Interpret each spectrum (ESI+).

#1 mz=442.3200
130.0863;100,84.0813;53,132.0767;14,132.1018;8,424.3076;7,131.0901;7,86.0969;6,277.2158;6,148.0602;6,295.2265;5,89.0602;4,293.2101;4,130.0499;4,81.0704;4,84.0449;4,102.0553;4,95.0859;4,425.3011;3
Low-mass fragments fit 86.0969 C5H12N+, 84.0813 C5H10N+. Often a marker: 84.0813 (lysine or pipecolate immonium); isomers are possible. Retention time: 3.7 min.

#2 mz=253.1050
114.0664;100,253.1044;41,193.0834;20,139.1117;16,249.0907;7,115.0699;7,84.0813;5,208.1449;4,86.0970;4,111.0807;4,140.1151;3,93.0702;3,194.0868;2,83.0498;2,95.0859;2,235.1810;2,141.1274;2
Losses from the precursor: C2H4O2 to 193.0834. Retention time: 2.8 min.

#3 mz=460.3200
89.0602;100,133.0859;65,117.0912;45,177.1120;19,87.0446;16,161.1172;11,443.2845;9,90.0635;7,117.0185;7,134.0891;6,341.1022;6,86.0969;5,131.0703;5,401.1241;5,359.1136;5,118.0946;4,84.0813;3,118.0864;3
Low-mass fragments fit 89.0602 C4H9O2+, 87.0446 C4H7O2+, 86.0969 C5H12N+. Often a marker: 89.0602 (polyethylene glycol unit); isomers are possible. Retention time: 2.6 min.

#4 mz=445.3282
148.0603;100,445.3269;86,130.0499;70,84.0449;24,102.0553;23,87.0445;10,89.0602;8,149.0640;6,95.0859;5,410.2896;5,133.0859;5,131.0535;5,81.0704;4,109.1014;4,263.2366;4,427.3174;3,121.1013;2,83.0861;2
Low-mass fragments fit 130.0499 C5H8NO3+, 102.0553 C4H8NO2+, 95.0859 C7H11+, 89.0602 C4H9O2+, 87.0445 C4H7O2+, 84.0449 C4H6NO+. Often a marker: 84.0449 (glutamate or glutamine fragment); isomers are possible. Retention time: 3.1 min.

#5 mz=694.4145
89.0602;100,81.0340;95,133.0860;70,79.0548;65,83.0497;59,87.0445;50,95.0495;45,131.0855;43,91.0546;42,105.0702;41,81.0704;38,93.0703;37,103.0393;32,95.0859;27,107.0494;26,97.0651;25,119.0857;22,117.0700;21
Tentative formulas, best first: C37H60NO11+ (100% of fragment height). Low-mass fragments fit 131.0855 C10H11+, 119.0857 C9H11+, 117.0700 C9H9+, 105.0702 C8H9+, 103.0393 C4H7O3+, 95.0859 C7H11+, 95.0495 C6H7O+, 93.0703 C7H9+, 91.0546 C7H7+, 89.0602 C4H9O2+, 87.0445 C4H7O2+, 83.0497 C5H7O+, 81.0704 C6H9+, 81.0340 C5H5O+, 79.0548 C6H7+. Often a marker: 91.0546 (benzyl or tropylium), 89.0602 (polyethylene glycol unit); isomers are possible. Retention time: 2.8 min.

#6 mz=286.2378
158.1175;100 = C8H16NO2+,140.1069;31 = C8H14NO+,128.1434;23 = C8H18N+,107.0858;21 = C8H11+,95.0859;15 = C7H11+,149.0960;14 = C10H13O+,159.1209;10,97.1016;7 = C7H13+,286.2371;7 = precursor,121.1013;7 = C9H13+,167.1065;6,93.0703;5 = C7H9+,81.0704;4 = C6H9+,79.0548;4,105.0702;3,141.1104;3,131.0856;3,123.0806;3
Best ion formula, uncertain: C16H32NO3+. Retention time: 3.6 min.

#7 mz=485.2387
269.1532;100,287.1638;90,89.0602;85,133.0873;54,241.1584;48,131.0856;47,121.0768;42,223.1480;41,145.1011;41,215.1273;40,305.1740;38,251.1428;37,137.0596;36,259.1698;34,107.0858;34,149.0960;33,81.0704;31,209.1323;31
Low-mass fragments fit 145.1011 C11H13+, 131.0856 C10H11+, 107.0858 C8H11+, 89.0602 C4H9O2+, 81.0704 C6H9+. Often a marker: 89.0602 (polyethylene glycol unit); isomers are possible. Retention time: 3.6 min.

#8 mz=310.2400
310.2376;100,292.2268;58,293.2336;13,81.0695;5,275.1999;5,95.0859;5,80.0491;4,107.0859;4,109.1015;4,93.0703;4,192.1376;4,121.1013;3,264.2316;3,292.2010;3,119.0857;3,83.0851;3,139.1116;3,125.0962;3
Low-mass fragments fit 109.1015 C8H13+, 107.0859 C8H11+, 95.0859 C7H11+, 93.0703 C7H9+, 83.0851 C6H11+, 81.0695 C6H9+, 80.0491 C5H6N+. Retention time: 3.4 min.

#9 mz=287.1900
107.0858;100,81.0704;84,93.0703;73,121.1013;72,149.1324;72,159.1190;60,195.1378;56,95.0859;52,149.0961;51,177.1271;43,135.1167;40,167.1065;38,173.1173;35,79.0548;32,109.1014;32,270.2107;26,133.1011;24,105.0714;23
Low-mass fragments fit 149.1324 C11H17+, 135.1167 C10H15+, 121.1013 C9H13+, 109.1014 C8H13+, 107.0858 C8H11+, 95.0859 C7H11+, 93.0703 C7H9+, 81.0704 C6H9+, 79.0548 C6H7+. Retention time: 3.7 min.

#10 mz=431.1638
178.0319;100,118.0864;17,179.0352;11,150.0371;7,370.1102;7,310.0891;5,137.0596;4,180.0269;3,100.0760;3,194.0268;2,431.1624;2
Tentative formulas, best first: C22H27N2O5S+ (93% of fragment height). Low-mass fragments fit 118.0864 C5H12NO2+. Retention time: 3.6 min.

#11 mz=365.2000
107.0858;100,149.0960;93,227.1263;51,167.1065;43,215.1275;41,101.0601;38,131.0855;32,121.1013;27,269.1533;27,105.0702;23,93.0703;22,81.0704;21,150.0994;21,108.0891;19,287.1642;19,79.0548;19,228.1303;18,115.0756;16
Low-mass fragments fit 131.0855 C10H11+, 121.1013 C9H13+, 107.0858 C8H11+, 105.0702 C8H9+, 93.0703 C7H9+, 81.0704 C6H9+, 79.0548 C6H7+. Retention time: 3.6 min.

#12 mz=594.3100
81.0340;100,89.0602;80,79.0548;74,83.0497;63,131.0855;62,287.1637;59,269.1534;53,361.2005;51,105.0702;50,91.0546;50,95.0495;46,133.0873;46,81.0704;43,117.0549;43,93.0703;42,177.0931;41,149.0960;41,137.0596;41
Low-mass fragments fit 131.0855 C10H11+, 117.0549 C5H9O3+, 105.0702 C8H9+, 95.0495 C6H7O+, 93.0703 C7H9+, 91.0546 C7H7+, 89.0602 C4H9O2+, 83.0497 C5H7O+, 81.0704 C6H9+, 81.0340 C5H5O+, 79.0548 C6H7+. Often a marker: 91.0546 (benzyl or tropylium), 89.0602 (polyethylene glycol unit); isomers are possible. Retention time: 3.4 min.

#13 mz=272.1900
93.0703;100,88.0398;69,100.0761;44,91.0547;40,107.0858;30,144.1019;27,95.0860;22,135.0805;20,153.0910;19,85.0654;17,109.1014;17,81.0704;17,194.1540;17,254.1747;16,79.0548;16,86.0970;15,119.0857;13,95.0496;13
Low-mass fragments fit 109.1014 C8H13+, 107.0858 C8H11+, 95.0860 C7H11+, 93.0703 C7H9+, 86.0970 C5H12N+, 81.0704 C6H9+, 79.0548 C6H7+. Retention time: 3.6 min.

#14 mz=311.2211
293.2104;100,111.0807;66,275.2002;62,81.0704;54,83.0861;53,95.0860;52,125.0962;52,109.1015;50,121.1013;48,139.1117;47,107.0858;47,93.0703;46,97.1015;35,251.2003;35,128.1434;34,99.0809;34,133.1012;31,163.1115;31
Losses from the precursor: H2O to 293.2104, 2 H2O to 275.2002, C2H4O2 to 251.2003. Low-mass fragments fit 128.1434 C8H18N+, 121.1013 C9H13+, 109.1015 C8H13+, 107.0858 C8H11+, 99.0809 C6H11O+, 97.1015 C7H13+, 95.0860 C7H11+, 93.0703 C7H9+, 83.0861 C6H11+, 81.0704 C6H9+. Retention time: 3.6 min.

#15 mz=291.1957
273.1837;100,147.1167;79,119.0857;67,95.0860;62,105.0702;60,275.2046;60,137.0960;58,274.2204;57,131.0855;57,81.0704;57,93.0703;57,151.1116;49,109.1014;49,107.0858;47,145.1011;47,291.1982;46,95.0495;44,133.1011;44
Low-mass fragments fit 147.1167 C11H15+, 145.1011 C11H13+, 131.0855 C10H11+, 119.0857 C9H11+, 109.1014 C8H13+, 107.0858 C8H11+, 105.0702 C8H9+, 95.0860 C7H11+, 93.0703 C7H9+, 81.0704 C6H9+. Retention time: 3.5 min.

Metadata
Species: Homo sapiens
MS platform: Q Exactive
Study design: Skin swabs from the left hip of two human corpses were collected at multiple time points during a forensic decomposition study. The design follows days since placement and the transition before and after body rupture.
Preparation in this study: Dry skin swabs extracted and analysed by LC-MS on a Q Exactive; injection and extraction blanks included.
This injection: material: skin swab, left hip (dry swab); clinical group: post rupture; time: 12 days since placement
Study: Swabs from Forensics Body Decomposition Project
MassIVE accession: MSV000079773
